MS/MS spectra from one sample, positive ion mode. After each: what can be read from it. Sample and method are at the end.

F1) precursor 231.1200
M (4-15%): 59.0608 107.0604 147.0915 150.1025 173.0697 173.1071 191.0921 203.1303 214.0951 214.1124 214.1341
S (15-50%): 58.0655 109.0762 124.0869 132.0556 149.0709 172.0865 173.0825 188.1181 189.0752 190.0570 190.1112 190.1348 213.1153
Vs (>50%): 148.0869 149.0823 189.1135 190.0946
Small ions: 150.1025 C8H12N3+, 149.0823 C7H9N4+, 148.0869 C8H10N3+, 147.0915 C9H11N2+, 124.0869 C6H10N3+, 109.0762 C6H9N2+, 107.0604 C6H7N2+. tR 827 s.

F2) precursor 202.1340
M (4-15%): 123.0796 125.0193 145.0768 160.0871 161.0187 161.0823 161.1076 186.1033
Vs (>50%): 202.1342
Tentative composition C12H16N3+. (p = 0.88). tR 812 s.
Annotated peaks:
  123.0796: C6H9N3+•
  145.0768: C9H9N2+ loss of C3H7N
  160.0871: C9H10N3+ loss of C3H6
  161.1076: C10H13N2+ loss of C2H3N
  186.1033: C11H12N3+ loss of CH4
  202.1342: precursor

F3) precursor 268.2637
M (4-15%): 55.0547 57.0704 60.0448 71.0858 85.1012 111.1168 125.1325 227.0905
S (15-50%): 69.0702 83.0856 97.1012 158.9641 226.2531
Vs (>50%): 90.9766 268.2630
Tentative composition C17H34NO+. tR 827 s.

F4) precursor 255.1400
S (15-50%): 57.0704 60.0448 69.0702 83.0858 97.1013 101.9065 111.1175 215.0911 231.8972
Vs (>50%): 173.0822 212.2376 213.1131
Small ions: 111.1175 C8H15+, 97.1013 C7H13+, 83.0858 C6H11+, 69.0702 C5H9+, 57.0704 C4H9+. tR 835 s.

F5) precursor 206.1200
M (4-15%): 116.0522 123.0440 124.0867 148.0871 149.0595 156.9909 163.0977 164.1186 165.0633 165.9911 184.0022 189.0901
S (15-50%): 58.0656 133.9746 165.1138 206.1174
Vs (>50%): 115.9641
Small ions: 58.0656 C3H8N+. tR 824 s.

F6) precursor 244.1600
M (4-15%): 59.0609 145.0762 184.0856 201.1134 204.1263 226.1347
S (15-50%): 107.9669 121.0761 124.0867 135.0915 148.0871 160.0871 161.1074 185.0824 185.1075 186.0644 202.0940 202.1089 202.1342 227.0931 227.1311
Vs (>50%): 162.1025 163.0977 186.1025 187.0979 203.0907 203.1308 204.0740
Small ions: 124.0867 C6H10N3+, 59.0609 C2H7N2+. tR 828 s.

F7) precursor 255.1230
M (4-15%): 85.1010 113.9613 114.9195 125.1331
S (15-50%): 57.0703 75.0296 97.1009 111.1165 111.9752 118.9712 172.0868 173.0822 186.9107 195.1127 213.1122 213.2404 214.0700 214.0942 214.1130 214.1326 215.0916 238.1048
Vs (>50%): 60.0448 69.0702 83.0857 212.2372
Losses from the precursor: C2H2O to 213.1122. Small ions: 173.0822 C9H9N4+, 172.0868 C10H10N3+, 125.1331 C9H17+, 111.1165 C8H15+, 97.1009 C7H13+, 85.1010 C6H13+, 83.0857 C6H11+, 69.0702 C5H9+, 60.0448 C2H6NO+, 57.0703 C4H9+. tR 832 s.

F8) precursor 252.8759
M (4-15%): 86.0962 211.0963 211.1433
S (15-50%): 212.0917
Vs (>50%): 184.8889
Likely inorganic or metal-containing ion. A better scan would help confirm this. (p = 0.77). tR 834 s.

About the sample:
Acquired on: Q Exactive
This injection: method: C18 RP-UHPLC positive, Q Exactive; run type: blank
Project: cheese cultures - Jan 2018
Tags: cheese, bacteria, fungi, untargeted
